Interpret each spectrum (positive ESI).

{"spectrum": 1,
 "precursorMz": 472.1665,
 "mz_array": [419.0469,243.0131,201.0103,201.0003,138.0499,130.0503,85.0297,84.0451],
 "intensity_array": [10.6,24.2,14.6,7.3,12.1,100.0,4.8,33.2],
 "ann": ["","C9H7O8+","","","","C5H8NO3+","","C4H6NO+"]}
Interpretation: Best ion formula, uncertain: C17H30NO14+. Retention 43 s.
Structure candidates for C17H29NO14 [M+H]+, most likely first: NC(CCC(=O)OCC1OC(OC2C(CO)OC(O)C(O)C2O)C(O)C(O)C1O)C(=O)O 20%; NC(CCC(=O)OC1C(OC2C(CO)OC(O)C(O)C2O)OC(CO)C(O)C1O)C(=O)O 6%; NC(CCC(=O)OCC1(OC2OC(CO)C(O)C(O)C2O)OC(CO)C(O)C1O)C(=O)O 6%; NC(CCC(=O)OCC1OC(OC2(CO)OC(CO)C(O)C2O)C(O)C(O)C1O)C(=O)O 5%; beta-Galp-(1->9)-Neup5Ac, CC(=O)NC1C(O)CC(O)(C(=O)O)OC1C(O)C(O)COC1OC(CO)C(O)C(O)C1O 4%; something else 59%

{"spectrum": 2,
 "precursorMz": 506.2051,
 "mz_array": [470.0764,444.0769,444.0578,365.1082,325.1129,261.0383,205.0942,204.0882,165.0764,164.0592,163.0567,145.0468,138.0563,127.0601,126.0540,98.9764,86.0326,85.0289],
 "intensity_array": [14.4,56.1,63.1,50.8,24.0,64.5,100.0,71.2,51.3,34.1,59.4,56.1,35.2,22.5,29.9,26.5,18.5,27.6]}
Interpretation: By mass alone: 85.0289 C4H5O2+. No confident formula. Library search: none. Retention 48 s.

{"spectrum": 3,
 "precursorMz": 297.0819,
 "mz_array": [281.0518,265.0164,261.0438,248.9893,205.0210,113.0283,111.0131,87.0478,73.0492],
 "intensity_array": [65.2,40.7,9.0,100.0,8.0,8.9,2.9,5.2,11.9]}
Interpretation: Likely siloxane background ion. Retention 84 s.

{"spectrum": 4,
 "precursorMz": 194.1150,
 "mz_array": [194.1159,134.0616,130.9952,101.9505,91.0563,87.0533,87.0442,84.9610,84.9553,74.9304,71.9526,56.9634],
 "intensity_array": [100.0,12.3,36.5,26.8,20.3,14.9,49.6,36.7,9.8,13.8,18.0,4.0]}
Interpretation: The ion is C9H17NNaO2+. This ion alone may not settle the call. Retention 171 s.

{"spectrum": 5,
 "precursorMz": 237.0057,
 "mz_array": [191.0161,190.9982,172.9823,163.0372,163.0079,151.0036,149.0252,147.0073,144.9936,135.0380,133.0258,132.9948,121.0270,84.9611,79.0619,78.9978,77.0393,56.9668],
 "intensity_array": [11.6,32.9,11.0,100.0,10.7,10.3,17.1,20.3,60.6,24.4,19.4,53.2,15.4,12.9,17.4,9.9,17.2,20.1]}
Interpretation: By mass alone: 77.0393 C6H5+. No confident formula. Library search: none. Retention 200 s.

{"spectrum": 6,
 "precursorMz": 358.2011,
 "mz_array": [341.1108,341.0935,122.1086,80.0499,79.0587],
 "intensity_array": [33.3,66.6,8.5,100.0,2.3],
 "ann": ["","","","C5H6N+",""]}
Interpretation: Best ion formula, uncertain: C21H28NO4+. Retention 239 s.

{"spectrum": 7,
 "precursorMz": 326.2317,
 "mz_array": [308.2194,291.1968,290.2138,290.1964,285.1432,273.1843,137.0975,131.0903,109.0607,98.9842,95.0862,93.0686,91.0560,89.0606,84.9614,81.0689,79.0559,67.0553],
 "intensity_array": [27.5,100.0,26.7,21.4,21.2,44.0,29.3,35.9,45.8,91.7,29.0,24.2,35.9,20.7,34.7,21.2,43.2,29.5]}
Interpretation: The ion is C18H32NO4+. Some main peaks are unassigned, so the spectrum may be mixed. Retention 241 s.

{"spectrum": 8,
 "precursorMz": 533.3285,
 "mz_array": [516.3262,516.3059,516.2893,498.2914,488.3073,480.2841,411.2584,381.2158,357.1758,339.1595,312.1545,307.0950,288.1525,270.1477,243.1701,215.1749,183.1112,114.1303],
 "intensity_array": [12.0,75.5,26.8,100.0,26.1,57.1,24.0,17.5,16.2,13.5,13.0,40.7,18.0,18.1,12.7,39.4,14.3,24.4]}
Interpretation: Mass differences fit H2O + NH3 to 498.2914, CH3NO to 488.3073. No confident formula. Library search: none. Retention 253 s.

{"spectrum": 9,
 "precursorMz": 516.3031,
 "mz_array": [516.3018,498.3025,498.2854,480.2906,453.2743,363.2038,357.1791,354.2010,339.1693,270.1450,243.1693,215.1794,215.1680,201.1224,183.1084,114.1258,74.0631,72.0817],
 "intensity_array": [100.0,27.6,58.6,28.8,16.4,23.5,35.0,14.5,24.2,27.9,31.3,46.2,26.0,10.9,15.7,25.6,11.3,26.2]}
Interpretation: By mass alone: 72.0817 C4H10N+. No confident formula. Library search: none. Retention 255 s.

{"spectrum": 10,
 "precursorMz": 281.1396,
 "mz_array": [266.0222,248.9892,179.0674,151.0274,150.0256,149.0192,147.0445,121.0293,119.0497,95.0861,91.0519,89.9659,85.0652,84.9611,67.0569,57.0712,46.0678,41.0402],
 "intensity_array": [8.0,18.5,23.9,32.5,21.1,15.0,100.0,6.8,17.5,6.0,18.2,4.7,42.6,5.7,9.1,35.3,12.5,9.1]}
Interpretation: Ion C15H21O5+, likely [M+H]+ of C15H20O5; structure open. Retention 257 s.

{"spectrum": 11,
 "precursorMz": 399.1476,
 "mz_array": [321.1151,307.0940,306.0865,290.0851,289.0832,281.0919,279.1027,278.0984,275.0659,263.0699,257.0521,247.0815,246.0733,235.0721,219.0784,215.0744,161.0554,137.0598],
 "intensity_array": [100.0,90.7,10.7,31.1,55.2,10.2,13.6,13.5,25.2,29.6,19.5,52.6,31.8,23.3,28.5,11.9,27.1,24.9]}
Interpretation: Best ion formula, uncertain: C22H23O7+. This scan alone may not settle the call. Retention 260 s.

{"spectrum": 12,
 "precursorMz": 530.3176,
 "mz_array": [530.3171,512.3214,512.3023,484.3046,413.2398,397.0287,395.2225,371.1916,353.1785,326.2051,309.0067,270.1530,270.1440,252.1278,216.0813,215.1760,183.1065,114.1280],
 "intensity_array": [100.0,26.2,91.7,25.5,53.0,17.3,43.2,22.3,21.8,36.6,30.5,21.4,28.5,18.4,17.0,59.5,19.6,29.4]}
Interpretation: By mass alone: 114.1280 C7H16N+. No confident formula. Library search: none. Retention 262 s.

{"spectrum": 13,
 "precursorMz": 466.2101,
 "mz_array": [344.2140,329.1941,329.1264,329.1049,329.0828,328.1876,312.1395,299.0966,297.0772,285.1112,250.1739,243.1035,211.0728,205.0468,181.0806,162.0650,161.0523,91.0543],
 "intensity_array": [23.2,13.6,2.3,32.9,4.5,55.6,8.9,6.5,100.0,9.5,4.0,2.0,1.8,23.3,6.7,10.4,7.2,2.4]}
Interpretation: Candidate ion formulas, none certain: C22H33N3O6P+ (93% of fragment height). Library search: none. Retention 274 s.

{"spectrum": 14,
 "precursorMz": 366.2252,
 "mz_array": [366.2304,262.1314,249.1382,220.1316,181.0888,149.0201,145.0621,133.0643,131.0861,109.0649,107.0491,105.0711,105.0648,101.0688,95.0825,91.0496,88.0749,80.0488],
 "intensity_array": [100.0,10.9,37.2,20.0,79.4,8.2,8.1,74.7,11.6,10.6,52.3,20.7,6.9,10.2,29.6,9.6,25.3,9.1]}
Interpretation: By mass alone: 131.0861 C10H11+, 105.0711 C8H9+, 105.0648 C3H9N2O2+, 88.0749 C4H10NO+. No confident formula. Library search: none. Retention 274 s.

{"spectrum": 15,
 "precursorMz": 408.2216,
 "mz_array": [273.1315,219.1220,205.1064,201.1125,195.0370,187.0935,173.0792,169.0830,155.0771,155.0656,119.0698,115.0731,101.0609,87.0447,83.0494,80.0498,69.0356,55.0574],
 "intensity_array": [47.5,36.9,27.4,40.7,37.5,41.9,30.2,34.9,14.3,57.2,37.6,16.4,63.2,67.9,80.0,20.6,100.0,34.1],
 "ann": ["C13H21O6+","C10H19O5+","C9H17O5+","C10H17O4+","","","","","","","C5H11O3+","","C5H9O2+","C4H7O2+","C5H7O+","","",""]}
Interpretation: The ion is C18H34NO9+. Class: Carboxylic acids and derivatives. Retention 281 s.

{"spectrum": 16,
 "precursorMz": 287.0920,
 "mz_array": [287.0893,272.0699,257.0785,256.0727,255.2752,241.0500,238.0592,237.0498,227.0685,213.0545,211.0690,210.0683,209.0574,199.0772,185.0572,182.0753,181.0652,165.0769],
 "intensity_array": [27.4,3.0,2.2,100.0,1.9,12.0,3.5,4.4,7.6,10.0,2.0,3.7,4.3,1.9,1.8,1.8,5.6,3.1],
 "ann": ["precursor","","","C15H12O4+•","","C14H9O4+ (C2H6O lost)","","","","C13H9O3+ (C3H6O2 lost)","","","","","","","C13H9O+",""]}
Interpretation: Ion C16H15O5+, likely [M+H]+ of C16H14O5; structure open. Retention 296 s.

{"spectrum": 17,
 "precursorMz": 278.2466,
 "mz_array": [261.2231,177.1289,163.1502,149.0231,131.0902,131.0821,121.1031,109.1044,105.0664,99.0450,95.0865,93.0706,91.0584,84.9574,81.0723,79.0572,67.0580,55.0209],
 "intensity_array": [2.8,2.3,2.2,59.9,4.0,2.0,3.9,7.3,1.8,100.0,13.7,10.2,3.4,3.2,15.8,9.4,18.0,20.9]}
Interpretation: By mass alone: 93.0706 C7H9+. No confident formula. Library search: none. Retention 302 s.

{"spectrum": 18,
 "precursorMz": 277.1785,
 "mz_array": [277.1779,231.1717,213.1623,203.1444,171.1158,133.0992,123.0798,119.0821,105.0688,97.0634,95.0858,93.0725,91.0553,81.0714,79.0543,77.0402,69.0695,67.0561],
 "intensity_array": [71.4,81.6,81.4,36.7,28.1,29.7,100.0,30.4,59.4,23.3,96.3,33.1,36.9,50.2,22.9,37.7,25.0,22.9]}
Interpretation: Mass differences fit CH2O2 to 231.1717, CH2O2 + H2O to 213.1623. By mass alone: 95.0858 C7H11+, 79.0543 C6H7+, 69.0695 C5H9+. No confident formula. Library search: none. Retention 307 s.

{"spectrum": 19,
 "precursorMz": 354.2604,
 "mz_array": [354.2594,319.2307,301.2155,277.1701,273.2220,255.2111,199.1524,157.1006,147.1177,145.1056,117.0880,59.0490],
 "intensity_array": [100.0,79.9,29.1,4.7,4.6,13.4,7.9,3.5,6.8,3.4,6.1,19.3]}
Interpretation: Best ion formula, uncertain: C18H37NNaO4+. This ion alone may not settle the call. Retention 310 s.

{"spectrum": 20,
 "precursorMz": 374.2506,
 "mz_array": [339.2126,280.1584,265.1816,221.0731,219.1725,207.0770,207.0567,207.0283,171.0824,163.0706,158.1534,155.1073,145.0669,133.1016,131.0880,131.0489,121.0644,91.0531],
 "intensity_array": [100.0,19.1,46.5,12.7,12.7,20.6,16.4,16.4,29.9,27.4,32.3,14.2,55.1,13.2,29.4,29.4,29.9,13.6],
 "ann": ["C23H31S+ (H2O + NH3 lost)","","","","","","","","","","C9H20NO+","","C7H13OS+","C10H13+","C7H15S+","C9H7O+","C8H9O+","C7H7+"]}
Interpretation: Ion C23H36NOS+, likely [M+H]+ of C23H35NOS; structure open. Retention 315 s.
Structure candidates for C23H35NOS [M+H]+, most likely first: Curacin A, C=CCC(CCC(C)=CC=CCCC=CC1CSC(C2CC2C)=N1)OC 47%; C=CCCC1=NC(C=CCCC=CC=C(C)CCC(CC=C)OC)CS1 9%; something else 44%

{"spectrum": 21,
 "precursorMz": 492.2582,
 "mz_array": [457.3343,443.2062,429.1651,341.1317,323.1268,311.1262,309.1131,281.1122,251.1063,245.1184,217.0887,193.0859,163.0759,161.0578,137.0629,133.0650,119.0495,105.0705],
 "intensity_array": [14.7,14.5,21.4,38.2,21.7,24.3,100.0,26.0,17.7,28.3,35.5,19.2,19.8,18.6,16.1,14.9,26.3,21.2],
 "ann": ["","C25H31O7+ (CH7NO lost)","","","","","","","C17H15O2+","C15H17O3+","C16H11N+•","C11H13O3+","C10H11O2+","","","C9H9O+","C8H7O+","C8H9+"]}
Interpretation: Best ion formula, uncertain: C26H38NO8+. Retention 318 s.

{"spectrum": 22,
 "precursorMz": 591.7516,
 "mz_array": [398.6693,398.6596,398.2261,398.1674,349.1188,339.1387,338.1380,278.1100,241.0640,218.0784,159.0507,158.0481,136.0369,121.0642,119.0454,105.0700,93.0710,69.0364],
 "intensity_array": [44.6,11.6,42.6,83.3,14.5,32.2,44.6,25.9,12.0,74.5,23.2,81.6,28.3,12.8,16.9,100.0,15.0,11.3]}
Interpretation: By mass alone: 105.0700 C8H9+, 93.0710 C7H9+. No confident formula. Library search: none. Retention 326 s.

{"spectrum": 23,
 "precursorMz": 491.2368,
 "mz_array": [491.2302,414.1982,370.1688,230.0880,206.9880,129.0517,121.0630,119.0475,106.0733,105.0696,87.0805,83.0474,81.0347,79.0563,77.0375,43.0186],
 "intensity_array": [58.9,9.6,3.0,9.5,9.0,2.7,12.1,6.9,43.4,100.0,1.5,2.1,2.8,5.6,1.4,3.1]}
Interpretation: By mass alone: 105.0696 C8H9+. Candidate ion formulas, none certain: C23H36N2NaO8+ (95% of fragment height). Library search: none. Retention 327 s.

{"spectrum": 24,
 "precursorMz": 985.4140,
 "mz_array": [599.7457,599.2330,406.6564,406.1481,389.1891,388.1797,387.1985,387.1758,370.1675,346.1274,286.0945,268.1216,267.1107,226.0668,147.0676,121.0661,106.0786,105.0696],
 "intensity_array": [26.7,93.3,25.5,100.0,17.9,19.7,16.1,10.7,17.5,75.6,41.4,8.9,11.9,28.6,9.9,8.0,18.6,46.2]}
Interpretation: By mass alone: 121.0661 C8H9O+, 105.0696 C8H9+. No confident formula. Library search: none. Retention 327 s.

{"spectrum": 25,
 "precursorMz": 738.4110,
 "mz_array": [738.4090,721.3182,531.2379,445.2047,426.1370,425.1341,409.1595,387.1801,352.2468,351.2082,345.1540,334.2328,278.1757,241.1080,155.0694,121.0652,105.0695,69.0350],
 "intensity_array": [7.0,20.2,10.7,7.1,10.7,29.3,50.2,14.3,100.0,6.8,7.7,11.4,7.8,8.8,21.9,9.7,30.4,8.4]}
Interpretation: By mass alone: 105.0695 C8H9+. No confident formula. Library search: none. Retention 328 s.

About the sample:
Source given for the study: unidentified soil organisms
MS platform: TripleTOF 5600
Sample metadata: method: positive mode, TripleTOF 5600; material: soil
Data set: Nitrogen deposition soil samples
